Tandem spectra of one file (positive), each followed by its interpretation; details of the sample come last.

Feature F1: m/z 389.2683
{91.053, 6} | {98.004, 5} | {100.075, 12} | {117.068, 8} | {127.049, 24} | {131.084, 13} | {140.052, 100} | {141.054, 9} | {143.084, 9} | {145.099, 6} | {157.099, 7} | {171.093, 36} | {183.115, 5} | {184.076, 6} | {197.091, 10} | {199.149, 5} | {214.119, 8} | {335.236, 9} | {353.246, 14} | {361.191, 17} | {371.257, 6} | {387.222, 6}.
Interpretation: The ion is C24H37O4+. This scan alone may not settle the call. Some main peaks are unassigned, so the spectrum may be mixed. Retention time: 4.8 min.

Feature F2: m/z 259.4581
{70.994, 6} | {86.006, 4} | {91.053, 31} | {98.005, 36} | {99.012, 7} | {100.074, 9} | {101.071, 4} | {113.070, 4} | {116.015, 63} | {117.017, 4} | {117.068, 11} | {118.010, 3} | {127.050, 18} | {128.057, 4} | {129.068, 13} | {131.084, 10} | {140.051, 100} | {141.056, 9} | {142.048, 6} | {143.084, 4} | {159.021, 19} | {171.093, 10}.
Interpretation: No formula scored well. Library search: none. Retention time: 5.2 min.

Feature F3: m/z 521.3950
{84.079, 18} C5H10N+ | {129.101, 27} C6H13N2O+ | {130.047, 9} | {130.085, 28} C6H12NO2+ | {142.937, 6} | {147.112, 41} C6H15N2O2+ | {148.060, 16} | {201.163, 10} C15H21+ | {297.221, 7} | {321.257, 15} | {322.263, 7} | {339.269, 28} | {340.274, 10} | {467.363, 7} | {481.223, 6} | {485.373, 100} | {486.325, 10} | {486.379, 34} | {503.383, 83} C30H51N2O4+ (loss of H2O) | {504.387, 37} | {519.278, 9} | {521.393, 97} C30H53N2O5+ (precursor).
Interpretation: The ion is C30H53N2O5+. Retention time: 4.7 min.

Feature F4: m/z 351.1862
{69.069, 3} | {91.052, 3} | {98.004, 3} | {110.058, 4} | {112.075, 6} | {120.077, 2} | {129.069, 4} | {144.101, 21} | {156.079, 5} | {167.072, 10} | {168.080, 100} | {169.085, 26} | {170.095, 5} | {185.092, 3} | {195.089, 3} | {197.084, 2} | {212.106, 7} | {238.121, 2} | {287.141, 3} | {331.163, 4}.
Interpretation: Low-mass fragments fit 156.079 C11H10N+, 112.075 C6H10NO+. No formula scored well. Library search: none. Retention time: 5.3 min.

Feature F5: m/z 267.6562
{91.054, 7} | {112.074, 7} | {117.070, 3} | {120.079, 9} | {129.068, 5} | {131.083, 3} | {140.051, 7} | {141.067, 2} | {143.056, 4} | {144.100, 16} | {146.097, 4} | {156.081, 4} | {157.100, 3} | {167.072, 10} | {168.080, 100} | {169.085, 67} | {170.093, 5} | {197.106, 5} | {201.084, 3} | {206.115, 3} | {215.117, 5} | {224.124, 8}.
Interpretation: No formula scored well. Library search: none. Retention time: 5.1 min.

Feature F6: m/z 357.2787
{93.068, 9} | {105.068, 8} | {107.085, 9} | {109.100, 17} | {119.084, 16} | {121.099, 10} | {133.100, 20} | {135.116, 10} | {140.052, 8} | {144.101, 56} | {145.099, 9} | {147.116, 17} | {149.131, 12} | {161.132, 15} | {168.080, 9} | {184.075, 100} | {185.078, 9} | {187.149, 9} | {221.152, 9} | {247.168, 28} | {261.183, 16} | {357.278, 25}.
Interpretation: Low-mass fragments fit 149.131 C11H17+, 147.116 C11H15+, 145.099 C11H13+, 144.101 C7H14NO2+, 135.116 C10H15+, 133.100 C10H13+, 119.084 C9H11+, 109.100 C8H13+, 107.085 C8H11+. No formula scored well. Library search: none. Retention time: 4.9 min.

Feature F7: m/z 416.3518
{107.083, 4} | {130.064, 9} C9H8N+ | {144.102, 3} | {147.113, 6} | {159.115, 8} C12H15+ | {161.131, 12} C12H17+ | {162.136, 4} | {166.085, 13} C9H12NO2+ | {169.099, 3} C13H13+ | {173.129, 3} | {180.102, 4} | {199.146, 3} C15H19+ | {230.121, 4} | {255.215, 15} | {256.218, 5} | {273.218, 16} C19H29O+ (loss of C8H17NO) | {274.220, 4} | {295.143, 48} | {398.339, 19} C27H44NO+ (loss of H2O) | {399.342, 5} | {414.301, 9} | {416.351, 100} C27H46NO2+ (precursor).
Interpretation: The ion is C27H46NO2+. Retention time: 5.0 min.

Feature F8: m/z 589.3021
{299.138, 14} C17H19N2O3+ | {300.144, 3} | {301.153, 5} C17H21N2O3+ | {333.182, 6} C23H25O2+ | {346.190, 11} | {347.193, 3} | {348.207, 22} C24H28O2+• | {349.210, 5} | {392.196, 11} C28H26NO+ (loss of C5H15N3O5) | {393.200, 4} | {405.205, 7} | {406.212, 18} C29H28NO+ (loss of C4H13N3O5) | {407.214, 4} | {421.235, 21} | {422.239, 6} | {447.215, 8} C28H31O5+ (loss of C5H10N4O) | {448.219, 2} | {464.217, 100} C31H30NO3+ (loss of C2H11N3O3) | {465.223, 86} C28H33O6+ (loss of C5H8N4) | {466.231, 57} | {467.235, 15} | {589.301, 30} C33H41N4O6+ (precursor).
Interpretation: C33H41N4O6+; most likely C33H40N4O6 as [M+H]+. No structure assigned. Class: Tetrapyrroles and derivatives. Retention time: 4.6 min.
Candidates for C33H40N4O6 [M+H]+, with the chance of each: CC=C1C(=CC2=NC(=Cc3[nH]c(CC4NC(=O)C(CC)=C4C)c(C)c3CCC(=O)O)C(CCC(=O)O)=C2C)NC(=O)C1C (in silico): 0.13; none of these: 0.87

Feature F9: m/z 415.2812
{109.100, 14} C8H13+ | {121.100, 11} C9H13+ | {133.100, 8} C10H13+ | {135.116, 14} C10H15+ | {147.116, 20} C11H15+ | {149.132, 12} C11H17+ | {161.132, 14} C12H17+ | {173.131, 8} C13H17+ | {175.147, 12} C13H19+ | {187.149, 7} | {195.138, 9} | {201.165, 16} | {215.179, 9} | {229.194, 8} C17H25+ (loss of C7H15NaO4) | {243.210, 7} C18H27+ (loss of C6H13NaO4) | {249.181, 10} | {261.185, 13} | {357.277, 66} C24H37O2+ (loss of H3NaO2) | {358.284, 18} C24H38O2+• | {397.277, 10} | {413.266, 100} | {415.281, 75} C24H40NaO4+ (precursor).
Interpretation: The ion is C24H40NaO4+. Retention time: 5.5 min.

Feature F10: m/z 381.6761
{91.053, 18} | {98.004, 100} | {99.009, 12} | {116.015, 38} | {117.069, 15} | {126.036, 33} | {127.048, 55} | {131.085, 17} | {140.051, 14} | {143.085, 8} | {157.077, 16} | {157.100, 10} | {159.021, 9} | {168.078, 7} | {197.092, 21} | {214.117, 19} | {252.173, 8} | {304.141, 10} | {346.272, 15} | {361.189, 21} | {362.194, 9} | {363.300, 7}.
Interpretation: Low-mass fragments fit 157.100 C12H13+, 143.085 C11H11+, 131.085 C10H11+, 127.048 C5H7N2O2+, 117.069 C9H9+, 91.053 C7H7+. Commonly read as 91.053 (benzyl or tropylium), though other structures fit. No formula scored well. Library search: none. Retention time: 5.0 min.

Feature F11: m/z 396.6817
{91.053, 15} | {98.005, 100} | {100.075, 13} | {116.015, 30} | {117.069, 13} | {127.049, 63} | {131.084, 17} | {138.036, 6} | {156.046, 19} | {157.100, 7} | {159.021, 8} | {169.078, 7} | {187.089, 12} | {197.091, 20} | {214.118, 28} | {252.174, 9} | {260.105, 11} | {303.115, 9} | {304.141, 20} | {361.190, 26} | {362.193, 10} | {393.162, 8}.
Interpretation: Low-mass fragments fit 157.100 C12H13+, 131.084 C10H11+, 127.049 C5H7N2O2+, 117.069 C9H9+, 91.053 C7H7+. Commonly read as 91.053 (benzyl or tropylium), though other structures fit. No formula scored well. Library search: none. Retention time: 4.7 min.

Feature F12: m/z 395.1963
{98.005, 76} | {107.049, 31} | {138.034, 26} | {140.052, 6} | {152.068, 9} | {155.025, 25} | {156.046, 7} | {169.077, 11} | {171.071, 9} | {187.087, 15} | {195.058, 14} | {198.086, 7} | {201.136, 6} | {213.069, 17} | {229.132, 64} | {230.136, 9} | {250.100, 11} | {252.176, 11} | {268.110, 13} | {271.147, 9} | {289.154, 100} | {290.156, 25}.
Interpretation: C23H27N2O4+; most likely C23H26N2O4 as [M+H]+. No structure assigned. Retention time: 4.9 min.

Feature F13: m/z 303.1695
{124.075, 7} C7H10NO+ (loss of C10H13NO2) | {148.074, 8} C9H10NO+ (loss of C8H13NO2) | {166.085, 10} C9H12NO2+ (loss of C8H11NO) | {180.101, 6} C10H14NO2+ (loss of C7H9NO) | {198.124, 3} | {199.133, 3} | {202.120, 3} | {213.102, 6} C13H13N2O+ (loss of C4H10O2) | {214.109, 7} | {215.117, 16} C13H15N2O+ (loss of C4H8O2) | {215.154, 6} | {226.122, 8} C15H16NO+ (loss of C2H7NO2) | {227.120, 5} | {228.125, 11} C14H16N2O+• | {229.133, 8} C14H17N2O+ (loss of C3H6O2) | {230.140, 13} C14H18N2O+• | {231.146, 4} | {243.148, 100} C15H19N2O+ (loss of C2H4O2) | {244.152, 15} | {274.130, 3} | {288.145, 3} | {303.168, 26} C17H23N2O3+ (precursor).
Interpretation: Tentatively CCC1=C(C)C(=O)NC1=Cc1[nH]c(C)c(CCC(=O)O)c1C or a related isomer (C17H22N2O3, [M+H]+). Retention time: 4.7 min.
Candidates for C17H22N2O3 [M+H]+, with the chance of each: CCC1=C(C)C(=O)NC1=Cc1[nH]c(C)c(CCC(=O)O)c1C: 0.20; CCC1=C(CC)C(=Cc2[nH]cc(CCC(=O)O)c2C)NC1=O: 0.04; CCC1=C(C)C(=O)NC1=Cc1cc(C)c(CCCC(=O)O)[nH]1: 0.03; none of these: 0.73

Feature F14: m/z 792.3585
{98.005, 6} C4H4NS+ | {100.075, 3} | {214.118, 2} | {446.244, 5} | {448.259, 6} | {463.270, 4} | {491.265, 6} | {519.206, 2} | {545.258, 9} | {546.261, 3} | {562.284, 8} | {563.287, 3} | {606.274, 100} | {607.277, 39} | {608.276, 10} | {609.277, 2} | {792.358, 16} C40H54N7O6S2+ (precursor).
Interpretation: Tentatively CN(Cc1csc(C(C)(C)O)n1)C(=O)NC(CCN1CCOCC1)C(=O)NC(CCC(Cc1ccccc1)NC(=O)OCc1cncs1)Cc1ccccc1 (C40H53N7O6S2, [M+H]+). Retention time: 4.7 min.
Candidates for C40H53N7O6S2 [M+H]+, with the chance of each: CN(Cc1csc(C(C)(C)O)n1)C(=O)NC(CCN1CCOCC1)C(=O)NC(CCC(Cc1ccccc1)NC(=O)OCc1cncs1)Cc1ccccc1: 0.60; CC(CO)c1nc(CN(C)C(=O)NC(CCN2CCOCC2)C(=O)NC(CCC(Cc2ccccc2)NC(=O)OCc2cncs2)Cc2ccccc2)cs1 (in silico): 0.04; none of these: 0.36

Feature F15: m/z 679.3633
{127.051, 10} | {168.079, 83} | {169.082, 34} | {189.074, 18} C8H13O5+ | {197.094, 8} | {214.118, 20} | {301.149, 8} C12H21N4O5+ | {315.169, 7} | {361.189, 29} | {447.271, 7} | {448.255, 100} | {449.264, 33} | {450.268, 9} | {465.286, 85} | {466.287, 36} | {467.298, 8} | {487.247, 7} | {509.277, 85} | {510.278, 29} | {658.343, 31} | {659.345, 9} | {679.365, 8} C36H51N6O5S+ (precursor).
Interpretation: Best ion formula, uncertain: C36H51N6O5S+. Retention time: 5.2 min.

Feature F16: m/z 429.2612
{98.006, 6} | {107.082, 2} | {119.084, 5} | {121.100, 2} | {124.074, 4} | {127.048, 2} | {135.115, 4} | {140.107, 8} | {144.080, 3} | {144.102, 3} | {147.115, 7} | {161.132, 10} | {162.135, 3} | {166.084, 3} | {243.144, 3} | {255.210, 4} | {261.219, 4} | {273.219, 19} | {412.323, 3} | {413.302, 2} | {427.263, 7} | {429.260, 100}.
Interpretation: Best ion formula, uncertain: C26H37O5+. Retention time: 4.8 min.

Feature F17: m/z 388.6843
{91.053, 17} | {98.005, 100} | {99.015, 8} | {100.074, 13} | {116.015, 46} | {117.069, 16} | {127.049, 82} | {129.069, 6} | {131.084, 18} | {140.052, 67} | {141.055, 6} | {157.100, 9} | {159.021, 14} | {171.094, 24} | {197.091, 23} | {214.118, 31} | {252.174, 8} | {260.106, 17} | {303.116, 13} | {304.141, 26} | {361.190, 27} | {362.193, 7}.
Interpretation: Low-mass fragments fit 157.100 C12H13+, 131.084 C10H11+, 129.069 C10H9+, 127.049 C5H7N2O2+, 117.069 C9H9+, 91.053 C7H7+. Commonly read as 91.053 (benzyl or tropylium), though other structures fit. No formula scored well. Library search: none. Retention time: 5.2 min.

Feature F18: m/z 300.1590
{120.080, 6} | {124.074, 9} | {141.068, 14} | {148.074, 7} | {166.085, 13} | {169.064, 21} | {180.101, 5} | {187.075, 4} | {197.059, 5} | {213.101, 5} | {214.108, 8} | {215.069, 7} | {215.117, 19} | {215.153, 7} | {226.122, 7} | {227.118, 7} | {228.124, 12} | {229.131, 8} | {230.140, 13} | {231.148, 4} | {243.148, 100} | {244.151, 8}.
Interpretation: Best ion formula, uncertain: C18H22NO3+. Some main peaks are unassigned, so the spectrum may be mixed. Retention time: 4.7 min.

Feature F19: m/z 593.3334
{124.073, 5} | {166.085, 2} | {180.100, 100} C10H14NO2+ | {181.104, 7} | {303.169, 39} C17H23N2O3+ | {304.172, 10} | {305.181, 3} | {343.168, 10} C24H23O2+ | {344.170, 6} | {345.179, 3} | {468.254, 4} | {469.255, 3} | {470.264, 5} | {591.340, 2} | {591.387, 2} | {593.340, 2}.
Interpretation: Tentatively Urobilinogen, CCC1=C(C)C(Cc2[nH]c(Cc3[nH]c(CC4NC(=O)C(C)=C4CC)c(C)c3CCC(=O)O)c(CCC(=O)O)c2C)NC1=O (C33H44N4O6, [M+H]+). Retention time: 5.3 min.
Candidates for C33H44N4O6 [M+H]+, with the chance of each: Urobilinogen, CCC1=C(C)C(Cc2[nH]c(Cc3[nH]c(CC4NC(=O)C(C)=C4CC)c(C)c3CCC(=O)O)c(CCC(=O)O)c2C)NC1=O: 0.64; CCC1=C(C)C(Cc2[nH]c(Cc3[nH]c(CC4NC(=O)C(CC)=C4C)c(C)c3CCC(=O)O)c(CCC(=O)O)c2C)NC1=O: 0.06; none of these: 0.30

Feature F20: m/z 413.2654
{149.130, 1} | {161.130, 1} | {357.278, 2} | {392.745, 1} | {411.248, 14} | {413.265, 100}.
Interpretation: The ion is C24H38NaO4+. This scan alone may not settle the call. Retention time: 5.6 min.

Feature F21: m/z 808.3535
{98.005, 8} C4H4NS+ | {100.075, 3} | {203.084, 2} | {214.119, 3} | {446.244, 4} | {448.259, 7} | {463.271, 4} | {491.266, 7} | {492.269, 2} | {519.206, 3} | {545.258, 9} | {546.262, 3} | {562.285, 9} | {563.289, 4} | {606.274, 100} | {607.277, 38} | {608.276, 11} | {609.277, 2} | {808.353, 16} C40H54N7O7S2+ (precursor).
Interpretation: C40H54N7O7S2+; most likely C40H53N7O7S2 as [M+H]+. No structure assigned. Retention time: 4.5 min.
Candidates for C40H53N7O7S2 [M+H]+, with the chance of each: CN(Cc1csc(C(C)(C)OO)n1)C(=O)NC(CCN1CCOCC1)C(=O)NC(CCC(Cc1ccccc1)NC(=O)OCc1cncs1)Cc1ccccc1 (in silico): 0.08; CN(Cc1csc(C(C)(O)CO)n1)C(=O)NC(CCN1CCOCC1)C(=O)NC(CCC(Cc1ccccc1)NC(=O)OCc1cncs1)Cc1ccccc1 (in silico): 0.07; none of these: 0.85

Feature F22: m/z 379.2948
{129.067, 16} | {135.079, 18} C9H11O+ | {140.051, 15} | {147.079, 44} C10H11O+ | {151.073, 31} C9H11O2+ | {157.100, 21} C12H13+ | {161.095, 27} C11H13O+ | {163.075, 30} C10H11O2+ | {171.116, 17} C13H15+ | {175.074, 38} C11H11O2+ | {175.111, 25} C12H15O+ | {185.095, 17} C13H13O+ (loss of C9H26N2O2) | {203.104, 14} C13H15O2+ (loss of C9H24N2O) | {227.178, 16} | {245.189, 40} C17H25O+ (loss of C5H14N2O2) | {255.174, 25} | {273.184, 42} | {290.210, 20} C18H28NO2+ (loss of C4H11NO) | {344.258, 100} | {345.262, 18} | {361.284, 92} | {362.286, 24}.
Interpretation: C22H39N2O3+; most likely C22H38N2O3 as [M+H]+. No structure assigned. Retention time: 4.7 min.

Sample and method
Organism or sample type: Homo sapiens
Acquired on: maXis
Preparation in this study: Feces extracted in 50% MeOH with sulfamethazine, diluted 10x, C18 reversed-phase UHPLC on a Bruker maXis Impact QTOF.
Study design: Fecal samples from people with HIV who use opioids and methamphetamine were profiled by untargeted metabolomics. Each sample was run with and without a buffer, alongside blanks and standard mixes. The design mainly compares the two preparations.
Extract: 50% methanol
Treatment: no buffer
Material: feces
Clinical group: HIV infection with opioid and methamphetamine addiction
Method: C18 RP-UHPLC, Bruker maXis Impact
Project: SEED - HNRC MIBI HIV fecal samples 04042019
